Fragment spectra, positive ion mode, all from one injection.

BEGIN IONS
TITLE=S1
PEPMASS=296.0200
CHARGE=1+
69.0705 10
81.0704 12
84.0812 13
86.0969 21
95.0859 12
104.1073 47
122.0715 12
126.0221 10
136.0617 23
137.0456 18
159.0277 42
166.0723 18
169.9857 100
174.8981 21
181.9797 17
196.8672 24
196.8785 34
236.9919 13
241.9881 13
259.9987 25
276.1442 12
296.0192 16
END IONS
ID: Small ions: 95.0859 C7H11+, 86.0969 C5H12N+, 84.0812 C5H10N+, 81.0704 C6H9+, 69.0705 C5H9+. Often a marker: 86.0969 (leucine or isoleucine immonium); isomers are possible. Eluted at 0.4 min.

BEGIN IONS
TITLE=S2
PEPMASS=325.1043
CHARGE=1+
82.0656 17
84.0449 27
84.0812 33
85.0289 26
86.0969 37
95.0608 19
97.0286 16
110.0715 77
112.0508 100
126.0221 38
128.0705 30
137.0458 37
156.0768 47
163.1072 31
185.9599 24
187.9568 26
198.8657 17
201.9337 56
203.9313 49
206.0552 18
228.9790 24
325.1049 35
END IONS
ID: Small ions: 156.0768 C6H10N3O2+, 112.0508 C4H6N3O+, 110.0715 C5H8N3+, 97.0286 C5H5O2+, 95.0608 C5H7N2+, 86.0969 C5H12N+, 85.0289 C4H5O2+, 84.0812 C5H10N+, 84.0449 C4H6NO+, 82.0656 C5H8N+. Often a marker: 110.0715 (histidine immonium), 86.0969 (leucine or isoleucine immonium), 84.0812 (lysine or pipecolate immonium); isomers are possible. Eluted at 0.4 min.

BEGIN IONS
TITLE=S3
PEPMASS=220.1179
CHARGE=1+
60.0815 10 C3H10N+
72.0450 10 C3H6NO+
85.0289 100 C4H5O2+
85.0653 9 C5H9O+
86.0321 8
90.0554 80 C3H8NO2+
98.0241 12 C4H4NO2+
104.1073 25 C5H14NO+
116.0344 11 C4H6NO3+
124.0758 13 C7H10NO+
130.0654 9 C9H8N+
136.9312 11
154.9417 13
158.0602 9
159.0654 9 C7H11O4+
172.9522 7
175.0865 15
184.0969 15 C9H14NO3+
197.9519 15
202.1074 27 C9H16NO4+
218.1386 25
220.1177 39 C9H18NO5+ precursor
END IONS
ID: Tentatively pantothenic acid, CC(C)(CO)C(O)C(=O)NCCC(=O)O (C9H17NO5, [M+H]+). Likely class: Organooxygen compounds. Confidence 0.65. Eluted at 0.4 min.
Possible structures for C9H17NO5 [M+H]+ (probability): pantothenic acid, CC(C)(CO)C(O)C(=O)NCCC(=O)O, p=65% | CC(C)(CO)C(O)C(=O)OCCC(N)=O, p=8% | 3-[(2,4-dihydroxy-4-methylpentanoyl)amino]propanoic acid, CC(C)(O)CC(O)C(=O)NCCC(=O)O, p=6% | 3-[(3,5-dihydroxy-3-methylpentanoyl)amino]propanoic acid, CC(O)(CCO)CC(=O)NCCC(=O)O, p=3% | not listed, p=18%

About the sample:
Sample origin: Mus musculus
Acquired on: Q Exactive
Latitude and longitude as deposited: 35.19 N, 97.44 W
Method: C8 column, positive mode, Q Exactive
Material: heart slices
Extract: methanol-water (1:1)
Study: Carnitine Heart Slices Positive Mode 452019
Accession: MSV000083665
